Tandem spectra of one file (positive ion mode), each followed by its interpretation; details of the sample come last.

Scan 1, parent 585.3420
INTENSE [> 50 %]: 455.2769 [C26H40NaO5+ (loss of C6H10O3)]. MODERATE [15–50 %]: 429.2627; 411.2505 [C24H36NaO4+ (loss of C8H14O4)]; 369.2410 [C22H34NaO3+]; 179.0680 [C8H12NaO3+]; 113.0602 [C6H9O2+]. FAINT [≤ 15 %]: 567.3240; 565.7578; 525.3243; 517.3705; 507.3046; 473.2881 [C26H42NaO6+ (loss of C6H8O2)]; 427.2439; 407.4264; 309.2185 [C20H30NaO+]; 205.1590; 116.0822; 109.1016; 107.0857; 98.0580; 95.0496 [C6H7O+].
Assignment: Best ion formula, uncertain: C32H50NaO8+. Estimated probability 0.51. RT 6.2 min.

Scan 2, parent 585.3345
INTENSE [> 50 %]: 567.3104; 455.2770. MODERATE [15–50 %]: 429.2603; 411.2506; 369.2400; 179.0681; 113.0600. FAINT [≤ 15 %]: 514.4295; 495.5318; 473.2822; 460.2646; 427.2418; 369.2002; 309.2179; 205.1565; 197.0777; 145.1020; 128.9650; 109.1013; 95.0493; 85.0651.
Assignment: Small ions: 113.0600 C6H9O2+, 95.0493 C6H7O+. RT 6.3 min.

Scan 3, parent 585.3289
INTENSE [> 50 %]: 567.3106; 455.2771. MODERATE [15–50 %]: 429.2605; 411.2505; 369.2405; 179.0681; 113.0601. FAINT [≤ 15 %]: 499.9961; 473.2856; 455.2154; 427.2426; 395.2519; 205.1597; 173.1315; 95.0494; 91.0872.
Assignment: Small ions: 113.0601 C6H9O2+, 95.0494 C6H7O+. RT 6.3 min.

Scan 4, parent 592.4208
INTENSE [> 50 %]: 329.2475 [C22H33O2+]; 311.2369 [C22H31O+]. MODERATE [15–50 %]: 205.1590 [C14H21O+]; 159.1169 [C12H15+]; 85.0654 [C5H9O+]. FAINT [≤ 15 %]: 293.2266 [C22H29+]; 269.2253; 255.1745 [C18H23O+]; 245.1901 [C17H25O+]; 227.1793 [C17H23+]; 225.1637 [C17H21+]; 223.1320; 213.1628; 199.1487 [C15H19+]; 191.1434 [C13H19O+]; 189.1280 [C13H17O+]; 187.1488 [C14H19+]; 185.1328 [C14H17+]; 177.1275 [C12H17O+]; 173.1328 [C13H17+]; 171.1167 [C13H15+]; 163.1119 [C11H15O+]; 161.1323 [C12H17+]; 147.1173 [C11H15+]; 145.1017 [C11H13+]; 141.0912 [C8H13O2+]; 135.1171 [C10H15+]; 133.1014 [C10H13+]; 123.1173 [C9H15+]; 123.0807 [C8H11O+]; 121.1015 [C9H13+]; 119.0860 [C9H11+]; 109.1016 [C8H13+]; 107.0858 [C8H11+]; 95.0861 [C7H11+]; 81.0705 [C6H9+].
Assignment: Likely formula C34H54O7 ([M+NH4]+, ion C34H58NO7+). Estimated probability 0.85. RT 6.3 min.

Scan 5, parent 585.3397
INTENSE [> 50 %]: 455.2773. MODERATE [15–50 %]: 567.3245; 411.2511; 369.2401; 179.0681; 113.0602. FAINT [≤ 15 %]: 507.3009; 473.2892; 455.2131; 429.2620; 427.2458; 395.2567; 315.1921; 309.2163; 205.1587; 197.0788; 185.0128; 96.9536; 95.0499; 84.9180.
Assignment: Small ions: 113.0602 C6H9O2+, 95.0499 C6H7O+. Ranked ion formulas (unconfirmed): C32H50NaO8+ (74% of fragment height). RT 6.3 min.

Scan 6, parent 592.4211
INTENSE [> 50 %]: 329.2474 [C22H33O2+]; 311.2368 [C22H31O+]. MODERATE [15–50 %]: 85.0654 [C5H9O+]. FAINT [≤ 15 %]: 389.2675; 293.2263 [C22H29+]; 269.2264 [C20H29+]; 255.1746; 245.1896 [C17H25O+]; 227.1797; 225.1637 [C17H21+]; 213.1642 [C16H21+]; 205.1584 [C14H21O+]; 199.1486 [C15H19+]; 191.1434 [C13H19O+]; 187.1487 [C14H19+]; 185.1328 [C14H17+]; 177.1273 [C12H17O+]; 173.1326 [C13H17+]; 171.1174 [C13H15+]; 165.1277 [C11H17O+]; 163.1117 [C11H15O+]; 161.1326 [C12H17+]; 159.1168 [C12H15+]; 147.1172 [C11H15+]; 145.1009 [C11H13+]; 141.0909 [C8H13O2+]; 135.1171 [C10H15+]; 133.1015 [C10H13+]; 123.0807 [C8H11O+]; 121.1013 [C9H13+]; 119.0860 [C9H11+]; 109.1016 [C8H13+]; 107.0860 [C8H11+]; 97.0653 [C6H9O+]; 95.0860 [C7H11+]; 81.0704 [C6H9+].
Assignment: Likely formula C34H54O7 ([M+NH4]+, ion C34H58NO7+). Estimated probability 0.85. RT 6.4 min.

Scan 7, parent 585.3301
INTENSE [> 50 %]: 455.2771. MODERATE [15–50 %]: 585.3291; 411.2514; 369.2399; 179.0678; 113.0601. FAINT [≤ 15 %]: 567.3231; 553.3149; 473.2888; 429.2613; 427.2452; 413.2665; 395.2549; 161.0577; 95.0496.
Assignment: Small ions: 113.0601 C6H9O2+, 95.0496 C6H7O+. RT 6.4 min.

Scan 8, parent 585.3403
INTENSE [> 50 %]: 455.2773 [C26H40NaO5+ (loss of C6H10O3)]. MODERATE [15–50 %]: 411.2515 [C24H36NaO4+ (loss of C8H14O4)]; 179.0679 [C8H12NaO3+]; 113.0601 [C6H9O2+]. FAINT [≤ 15 %]: 567.3247; 553.3122 [C31H46NaO7+ (loss of CH4O)]; 473.2893; 429.2613 [C24H38NaO5+ (loss of C8H12O3)]; 427.2485 [C26H35O5+ (loss of C6H15NaO3)]; 413.2652; 395.2560; 369.2406 [C22H34NaO3+]; 313.1155; 309.2180; 161.0573; 95.0498 [C6H7O+].
Assignment: Best ion formula, uncertain: C32H50NaO8+. Estimated probability 0.51. RT 6.4 min.

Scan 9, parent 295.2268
INTENSE [> 50 %]: 277.2162 [C18H29O2+ (loss of H2O)]. MODERATE [15–50 %]: 161.1325 [C12H17+ (loss of C6H14O3)]; 151.1118 [C10H15O+ (loss of C8H16O2)]; 147.1169 [C11H15+ (loss of C7H16O3)]; 135.1169 [C10H15+ (loss of C8H16O3)]; 133.1013 [C10H13+ (loss of C8H18O3)]; 121.1015 [C9H13+ (loss of C9H18O3)]; 109.1016 [C8H13+ (loss of C10H18O3)]; 107.0859 [C8H11+ (loss of C10H20O3)]; 105.0703 [C8H9+ (loss of C10H22O3)]; 95.0861 [C7H11+]; 95.0497 [C6H7O+]; 93.0704 [C7H9+]; 91.0548 [C7H7+]; 81.0705 [C6H9+]; 81.0341 [C5H5O+]; 79.0549 [C6H7+]. FAINT [≤ 15 %]: 259.2048; 249.2215 [C17H29O+ (loss of CH2O2)]; 241.1951 [C18H25+ (loss of 3 H2O)]; 231.2105 [C17H27+ (loss of CH2O2 + H2O)]; 207.1382 [C13H19O2+ (loss of C5H12O)]; 185.1326; 175.1480 [C13H19+ (loss of C5H12O3)]; 171.1168; 165.1273 [C11H17O+ (loss of C7H14O2)]; 163.1481 [C12H19+ (loss of C6H12O3)]; 149.1325 [C11H17+ (loss of C7H14O3)]; 125.0963 [C8H13O+ (loss of C10H18O2)]; 123.1170 [C9H15+ (loss of C9H16O3)]; 123.0807 [C8H11O+ (loss of C10H20O2)]; 119.0858 [C9H11+ (loss of C9H20O3)]; 109.0651 [C7H9O+ (loss of C11H22O2)]; 97.1015 [C7H13+ (loss of C11H18O3)]; 83.0861 [C6H11+]; 83.0498 [C5H7O+].
Assignment: Tentatively the lipid FA 18:3;O (C18H30O3, [M+H]+). Estimated probability 0.55. RT 6.6 min.

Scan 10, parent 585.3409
INTENSE [> 50 %]: 455.2771 [C26H40NaO5+ (loss of C6H10O3)]. MODERATE [15–50 %]: 113.0601 [C6H9O2+]. FAINT [≤ 15 %]: 585.3393 [C32H50NaO8+ precursor]; 567.3293 [C32H48NaO7+ (loss of H2O)]; 473.2876 [C26H42NaO6+ (loss of C6H8O2)]; 429.2613 [C24H38NaO5+ (loss of C8H12O3)]; 411.2503 [C24H36NaO4+ (loss of C8H14O4)]; 395.2557 [C24H36NaO3+ (loss of C8H14O5)]; 369.2401 [C22H34NaO3+]; 315.1331; 179.0679 [C8H12NaO3+]; 95.0497 [C6H7O+].
Assignment: Best ion formula, uncertain: C32H50NaO8+. Estimated probability 0.51. RT 6.7 min.

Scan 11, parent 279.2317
INTENSE [> 50 %]: 279.2319 [C18H31O2+ precursor]; 149.0234; 95.0861 [C7H11+ (loss of C11H20O2)]; 81.0705 [C6H9+ (loss of C12H22O2)]. MODERATE [15–50 %]: 261.2217 [C18H29O+ (loss of H2O)]; 243.2108 [C18H27+ (loss of 2 H2O)]; 165.1273 [C11H17O+ (loss of C7H14O)]; 147.1168 [C11H15+ (loss of C7H16O2)]; 135.1171 [C10H15+ (loss of C8H16O2)]; 127.1122 [C8H15O+ (loss of C10H16O)]; 123.1170 [C9H15+ (loss of C9H16O2)]; 121.1014 [C9H13+ (loss of C9H18O2)]; 109.1016 [C8H13+ (loss of C10H18O2)]; 107.0861 [C8H11+ (loss of C10H20O2)]; 99.0809 [C6H11O+ (loss of C12H20O)]; 93.0704 [C7H9+ (loss of C11H22O2)]. FAINT [≤ 15 %]: 233.2268 [C17H29+ (loss of CH2O2)]; 209.1536 [C13H21O2+ (loss of C5H10)]; 173.1328; 169.1225 [C10H17O2+ (loss of C8H14)]; 163.1483 [C12H19+ (loss of C6H12O2)]; 163.1114 [C11H15O+ (loss of C7H16O)]; 161.1326 [C12H17+ (loss of C6H14O2)]; 153.1275 [C10H17O+ (loss of C8H14O)]; 149.1326 [C11H17+ (loss of C7H14O2)]; 145.1011 [C11H13+ (loss of C7H18O2)]; 139.1118 [C9H15O+ (loss of C9H16O)]; 137.1329 [C10H17+ (loss of C8H14O2)]; 131.0853 [C10H11+ (loss of C8H20O2)]; 119.0857 [C9H11+ (loss of C9H20O2)]; 105.0702 [C8H9+ (loss of C10H22O2)]; 97.1015 [C7H13+ (loss of C11H18O2)]; 91.0548 [C7H7+ (loss of C11H24O2)]; 83.0860 [C6H11+ (loss of C12H20O2)]; 80.9483; 79.0549 [C6H7+].
Assignment: The ion is C18H31O2+. Estimated probability 1.00. RT 6.9 min.

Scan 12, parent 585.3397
INTENSE [> 50 %]: 455.2770 [C26H40NaO5+ (loss of C6H10O3)]. MODERATE [15–50 %]: 113.0601 [C6H9O2+]. FAINT [≤ 15 %]: 567.3239; 473.2881 [C26H42NaO6+ (loss of C6H8O2)]; 429.2622; 427.2456 [C24H36NaO5+ (loss of C8H14O3)]; 411.2505 [C24H36NaO4+ (loss of C8H14O4)]; 395.2560 [C24H36NaO3+ (loss of C8H14O5)]; 369.2404 [C22H34NaO3+]; 179.0680 [C8H12NaO3+]; 95.0496 [C6H7O+].
Assignment: Best ion formula, uncertain: C32H50NaO8+. Estimated probability 0.51. RT 6.9 min.

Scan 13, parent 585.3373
INTENSE [> 50 %]: 455.2770 [C26H40NaO5+ (loss of C6H10O3)]. MODERATE [15–50 %]: 567.3170; 427.2458 [C24H36NaO5+ (loss of C8H14O3)]; 113.0600 [C6H9O2+]. FAINT [≤ 15 %]: 473.2874 [C26H42NaO6+ (loss of C6H8O2)]; 429.2602; 413.2659; 411.2508 [C24H36NaO4+ (loss of C8H14O4)]; 395.2559 [C24H36NaO3+ (loss of C8H14O5)]; 369.2397 [C22H34NaO3+]; 179.0679 [C8H12NaO3+]; 161.0577; 95.0498 [C6H7O+].
Assignment: Best ion formula, uncertain: C32H50NaO8+. Estimated probability 0.51. RT 7.0 min.

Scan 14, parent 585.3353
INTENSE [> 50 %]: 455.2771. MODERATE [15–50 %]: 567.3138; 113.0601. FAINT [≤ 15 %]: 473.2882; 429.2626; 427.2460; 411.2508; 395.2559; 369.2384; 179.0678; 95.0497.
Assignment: Small ions: 113.0601 C6H9O2+, 95.0497 C6H7O+. RT 7.0 min.

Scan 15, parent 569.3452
INTENSE [> 50 %]: 569.3445 [C32H50NaO7+ precursor]; 551.3344 [C32H48NaO6+ (loss of H2O)]. FAINT [≤ 15 %]: 491.3129 [C30H44NaO4+ (loss of C2H6O3)]; 162.0652.
Assignment: Best ion formula, uncertain: C32H50NaO7+. Estimated probability 0.88. RT 7.1 min.

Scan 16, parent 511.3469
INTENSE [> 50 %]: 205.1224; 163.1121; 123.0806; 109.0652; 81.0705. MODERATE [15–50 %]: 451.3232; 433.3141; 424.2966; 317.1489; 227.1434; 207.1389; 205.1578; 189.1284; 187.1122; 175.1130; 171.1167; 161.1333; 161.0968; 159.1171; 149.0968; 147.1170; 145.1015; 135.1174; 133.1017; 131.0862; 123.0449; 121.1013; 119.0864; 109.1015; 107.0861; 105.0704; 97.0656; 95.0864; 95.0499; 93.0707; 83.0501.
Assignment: Small ions: 171.1167 C13H15+, 163.1121 C11H15O+, 161.1333 C12H17+, 159.1171 C12H15+, 149.0968 C10H13O+, 147.1170 C11H15+, 145.1015 C11H13+, 135.1174 C10H15+, 133.1017 C10H13+, 131.0862 C10H11+, 123.0806 C8H11O+, 123.0449 C7H7O2+, 121.1013 C9H13+, 119.0864 C9H11+, 109.1015 C8H13+, 109.0652 C7H9O+, 107.0861 C8H11+, 105.0704 C8H9+, 97.0656 C6H9O+, 95.0864 C7H11+, 95.0499 C6H7O+, 93.0707 C7H9+, 81.0705 C6H9+. RT 7.2 min.

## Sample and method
Sample origin: Stachytarpheta cayennensis
Mass spectrometer: Q Exactive
Extract: methanol-water (4:1)
Material: plant
Method: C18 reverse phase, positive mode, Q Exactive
Latitude and longitude as deposited: 21.64 N, 158.07 W
Dataset: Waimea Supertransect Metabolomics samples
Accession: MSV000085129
